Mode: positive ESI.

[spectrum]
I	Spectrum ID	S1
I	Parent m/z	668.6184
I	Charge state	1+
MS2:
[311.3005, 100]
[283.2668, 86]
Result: Tentative composition C41H82NO5+. This scan alone may not settle the call. Much of the strong signal is not assigned to this ion. RT = 23.4 min

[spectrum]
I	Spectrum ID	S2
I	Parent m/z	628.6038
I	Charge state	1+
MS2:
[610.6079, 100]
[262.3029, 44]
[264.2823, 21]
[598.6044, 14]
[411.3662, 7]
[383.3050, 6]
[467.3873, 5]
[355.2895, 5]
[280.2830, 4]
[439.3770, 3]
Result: Composition C42H78NO2+; not identified further. This scan alone may not settle the call. Much of the strong signal is not assigned to this ion. RT = 23.6 min

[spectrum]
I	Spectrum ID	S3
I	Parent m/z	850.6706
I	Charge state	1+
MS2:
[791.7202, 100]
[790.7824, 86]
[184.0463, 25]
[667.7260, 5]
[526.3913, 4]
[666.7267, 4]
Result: Tentative composition C50H93NO7P+. This scan alone may not settle the call. Much of the strong signal is not assigned to this ion. RT = 23.8 min

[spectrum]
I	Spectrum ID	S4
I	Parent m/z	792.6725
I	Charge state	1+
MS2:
[264.2693, 100] <C18H34N+>
[282.2801, 12] <C18H36NO+>
[252.2697, 12] <C17H34N+>
[265.2727, 10]
[614.6257, 5] <C42H80NO+ loss of C6H10O6>
Result: Probably HexCer 42:2;O2, C48H91NO8, as [M+H-H2O]+. RT = 23.4 min

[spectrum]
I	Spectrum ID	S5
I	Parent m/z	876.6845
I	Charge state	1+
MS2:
[184.0295, 100] <C8H9O3P+•>
[526.3376, 23]
[816.6483, 6]
[590.5600, 5]
[817.6689, 4]
Result: Tentative composition C52H95NO7P+. This scan alone may not settle the call. RT = 23.7 min

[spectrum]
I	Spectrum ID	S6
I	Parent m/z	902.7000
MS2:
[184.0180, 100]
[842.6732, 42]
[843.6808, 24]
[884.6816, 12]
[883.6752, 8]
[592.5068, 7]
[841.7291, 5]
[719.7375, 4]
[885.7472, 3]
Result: Tentative composition C54H97NO7P+. This scan alone may not settle the call. RT = 23.6 min

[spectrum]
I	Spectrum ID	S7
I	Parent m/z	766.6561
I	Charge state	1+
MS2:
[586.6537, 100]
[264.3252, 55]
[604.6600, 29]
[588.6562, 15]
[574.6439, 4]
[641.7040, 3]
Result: Composition C46H88NO7+; not identified further. This scan alone may not settle the call. RT = 23.5 min

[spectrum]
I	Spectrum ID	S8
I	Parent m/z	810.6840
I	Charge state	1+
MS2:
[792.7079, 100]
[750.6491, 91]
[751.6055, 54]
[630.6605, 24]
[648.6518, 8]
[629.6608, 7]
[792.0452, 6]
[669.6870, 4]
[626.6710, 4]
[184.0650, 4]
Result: Tentative composition C48H92NO8+. This scan alone may not settle the call. Much of the strong signal is not assigned to this ion. RT = 23.4 min

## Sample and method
Mass spectrometer: LTQ Velos ETD
Study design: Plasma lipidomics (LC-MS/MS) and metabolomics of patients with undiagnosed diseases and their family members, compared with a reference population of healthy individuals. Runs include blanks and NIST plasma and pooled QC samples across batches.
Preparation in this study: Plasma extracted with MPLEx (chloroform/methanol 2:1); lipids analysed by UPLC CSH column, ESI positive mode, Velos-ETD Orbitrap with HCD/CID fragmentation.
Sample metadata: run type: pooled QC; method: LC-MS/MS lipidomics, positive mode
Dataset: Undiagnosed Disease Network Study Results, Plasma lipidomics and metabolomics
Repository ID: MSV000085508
